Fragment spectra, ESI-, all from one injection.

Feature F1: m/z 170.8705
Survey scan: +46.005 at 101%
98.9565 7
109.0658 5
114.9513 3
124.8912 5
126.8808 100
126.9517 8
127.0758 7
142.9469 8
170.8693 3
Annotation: Likely inorganic or metal-containing ion. Retention 0.3 min. Collision energy 30.

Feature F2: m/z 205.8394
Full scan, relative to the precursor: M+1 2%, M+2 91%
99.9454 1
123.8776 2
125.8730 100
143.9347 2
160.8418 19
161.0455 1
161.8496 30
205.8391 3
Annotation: Likely inorganic or metal-containing ion. Retention 0.3 min. Collision energy 30.

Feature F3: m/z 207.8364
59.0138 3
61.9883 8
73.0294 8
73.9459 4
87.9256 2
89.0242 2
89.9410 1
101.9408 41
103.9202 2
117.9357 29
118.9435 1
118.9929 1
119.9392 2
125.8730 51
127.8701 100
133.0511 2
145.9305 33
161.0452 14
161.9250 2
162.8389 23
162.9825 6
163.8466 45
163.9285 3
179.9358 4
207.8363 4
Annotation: Likely inorganic or metal-containing ion. The spectrum may be mixed. Retention 0.3 min. Collision energy 30.

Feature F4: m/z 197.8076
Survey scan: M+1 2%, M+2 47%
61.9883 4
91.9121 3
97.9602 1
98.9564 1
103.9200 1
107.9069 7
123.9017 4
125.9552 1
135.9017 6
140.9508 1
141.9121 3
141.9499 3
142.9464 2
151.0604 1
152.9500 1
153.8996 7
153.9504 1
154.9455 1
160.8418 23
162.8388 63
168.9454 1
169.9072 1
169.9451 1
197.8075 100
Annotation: Likely inorganic or metal-containing ion. Retention 0.3 min. Collision energy 30.

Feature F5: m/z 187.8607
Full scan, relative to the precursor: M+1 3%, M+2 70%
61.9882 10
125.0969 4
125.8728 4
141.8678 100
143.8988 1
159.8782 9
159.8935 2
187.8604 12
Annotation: Likely inorganic or metal-containing ion. Retention 0.3 min. Collision energy 30.

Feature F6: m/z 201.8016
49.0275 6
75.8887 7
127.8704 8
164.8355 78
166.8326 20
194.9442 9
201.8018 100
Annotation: Likely inorganic or metal-containing ion. This scan alone may not settle the call. Retention 0.3 min. Collision energy 30.

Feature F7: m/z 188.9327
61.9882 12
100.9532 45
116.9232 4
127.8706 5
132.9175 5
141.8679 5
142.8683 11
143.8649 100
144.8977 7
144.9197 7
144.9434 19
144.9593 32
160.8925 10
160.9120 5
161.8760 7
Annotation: Likely inorganic or metal-containing ion. The spectrum may be mixed. Retention 0.3 min. Collision energy 30.

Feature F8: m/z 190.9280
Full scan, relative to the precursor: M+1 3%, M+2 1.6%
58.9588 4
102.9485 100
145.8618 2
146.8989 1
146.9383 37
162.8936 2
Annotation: Likely inorganic or metal-containing ion. Retention 0.3 min. Collision energy 30.

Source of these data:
Organism: Mus musculus
Acquired on: Thermo Orbitrap Exploris 120
Treatment: sodium fluoride (gavage)
Strain: C57BL/6J
Material: ileal contents
Extract: 80% methanol-water
Dose: 12 mg/kg
Time: 8 weeks
Title: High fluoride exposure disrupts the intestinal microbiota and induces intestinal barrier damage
